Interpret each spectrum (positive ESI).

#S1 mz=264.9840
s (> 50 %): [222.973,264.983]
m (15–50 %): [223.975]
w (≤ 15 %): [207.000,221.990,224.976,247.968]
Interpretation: Reads as inorganic or metal-containing ion. Confidence 0.80. Eluted at 89.1 min.

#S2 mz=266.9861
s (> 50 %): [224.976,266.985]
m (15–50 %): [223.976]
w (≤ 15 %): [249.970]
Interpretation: Reads as inorganic or metal-containing ion. Confidence 0.80. Eluted at 87.8 min.

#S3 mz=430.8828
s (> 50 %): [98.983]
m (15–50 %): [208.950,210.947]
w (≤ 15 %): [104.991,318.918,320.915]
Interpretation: Reads as inorganic or metal-containing ion. Confidence 0.80. Eluted at 88.0 min.

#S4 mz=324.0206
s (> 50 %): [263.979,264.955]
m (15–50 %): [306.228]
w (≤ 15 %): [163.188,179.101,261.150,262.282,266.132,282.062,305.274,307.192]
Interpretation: Reads as inorganic or metal-containing ion. This scan alone may not settle the call. Confidence 0.71. Eluted at 89.7 min.

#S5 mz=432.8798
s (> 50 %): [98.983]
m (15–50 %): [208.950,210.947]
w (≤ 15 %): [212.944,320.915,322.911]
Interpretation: Reads as inorganic or metal-containing ion. Confidence 0.80. Eluted at 88.6 min.

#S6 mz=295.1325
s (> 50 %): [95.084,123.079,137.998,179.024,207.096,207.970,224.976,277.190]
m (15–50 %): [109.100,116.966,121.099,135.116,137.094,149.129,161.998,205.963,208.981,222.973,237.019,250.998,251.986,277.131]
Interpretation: Unknown. Eluted at 87.9 min.

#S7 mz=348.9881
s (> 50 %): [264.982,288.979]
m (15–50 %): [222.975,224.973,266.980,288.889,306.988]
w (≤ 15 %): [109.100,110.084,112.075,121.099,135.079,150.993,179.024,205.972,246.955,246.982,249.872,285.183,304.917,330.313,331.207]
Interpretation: Reads as inorganic or metal-containing ion. Confidence 0.80. Eluted at 89.7 min.

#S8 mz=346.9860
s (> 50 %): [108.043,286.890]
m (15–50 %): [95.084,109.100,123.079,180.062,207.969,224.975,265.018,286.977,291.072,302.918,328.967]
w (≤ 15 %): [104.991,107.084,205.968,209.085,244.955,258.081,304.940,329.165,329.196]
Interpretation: Losses from the precursor: C3H6 to 304.940, C2H8NO4P to 205.968. Eluted at 89.3 min.

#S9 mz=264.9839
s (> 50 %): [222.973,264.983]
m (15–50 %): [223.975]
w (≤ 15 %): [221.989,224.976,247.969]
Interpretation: Reads as inorganic or metal-containing ion. Confidence 0.80. Eluted at 88.1 min.

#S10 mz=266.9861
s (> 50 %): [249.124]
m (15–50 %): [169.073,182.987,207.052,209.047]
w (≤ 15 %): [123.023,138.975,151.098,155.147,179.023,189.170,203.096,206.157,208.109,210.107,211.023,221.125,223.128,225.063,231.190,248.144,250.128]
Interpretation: Reads as inorganic or metal-containing ion. This scan alone may not settle the call. Confidence 0.78. Eluted at 89.9 min.

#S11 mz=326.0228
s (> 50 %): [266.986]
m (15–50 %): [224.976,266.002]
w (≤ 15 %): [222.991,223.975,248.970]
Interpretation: Reads as inorganic or metal-containing ion. Confidence 0.80. Eluted at 88.2 min.

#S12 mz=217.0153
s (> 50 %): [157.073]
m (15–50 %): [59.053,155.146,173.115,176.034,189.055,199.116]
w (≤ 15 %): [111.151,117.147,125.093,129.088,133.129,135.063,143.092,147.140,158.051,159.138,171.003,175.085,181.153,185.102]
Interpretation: Unknown. Eluted at 88.7 min.

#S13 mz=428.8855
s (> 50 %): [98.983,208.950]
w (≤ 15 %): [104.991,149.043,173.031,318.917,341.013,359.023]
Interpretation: Reads as inorganic or metal-containing ion. Confidence 0.80. Eluted at 87.9 min.

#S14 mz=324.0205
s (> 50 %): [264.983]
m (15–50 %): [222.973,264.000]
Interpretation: Reads as inorganic or metal-containing ion. This scan alone may not settle the call. Confidence 0.75. Eluted at 88.6 min.

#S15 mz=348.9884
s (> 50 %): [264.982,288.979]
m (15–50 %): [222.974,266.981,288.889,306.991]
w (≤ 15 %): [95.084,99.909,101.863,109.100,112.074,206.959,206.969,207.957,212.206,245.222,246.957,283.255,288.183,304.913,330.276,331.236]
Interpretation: Reads as inorganic or metal-containing ion. Confidence 0.80. Eluted at 88.6 min.

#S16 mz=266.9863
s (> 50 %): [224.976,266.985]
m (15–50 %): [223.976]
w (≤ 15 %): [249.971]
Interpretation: Reads as inorganic or metal-containing ion. Confidence 0.80. Eluted at 88.9 min.

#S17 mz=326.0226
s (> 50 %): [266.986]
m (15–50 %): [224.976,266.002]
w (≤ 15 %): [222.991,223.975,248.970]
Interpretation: Reads as inorganic or metal-containing ion. Confidence 0.80. Eluted at 89.2 min.

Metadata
Organism or sample type: Homo sapiens
Instrument: LTQ Orbitrap Velos
Preparation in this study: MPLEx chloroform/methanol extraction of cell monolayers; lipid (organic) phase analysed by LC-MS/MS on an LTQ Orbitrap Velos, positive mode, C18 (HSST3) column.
Strain: Calu-3
Extract: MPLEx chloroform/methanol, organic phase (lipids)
Treatment: pandemic H1N1 influenza virus (Cal04)
Material: cultured lung cells, lipid extract
Time: 12 h
Method: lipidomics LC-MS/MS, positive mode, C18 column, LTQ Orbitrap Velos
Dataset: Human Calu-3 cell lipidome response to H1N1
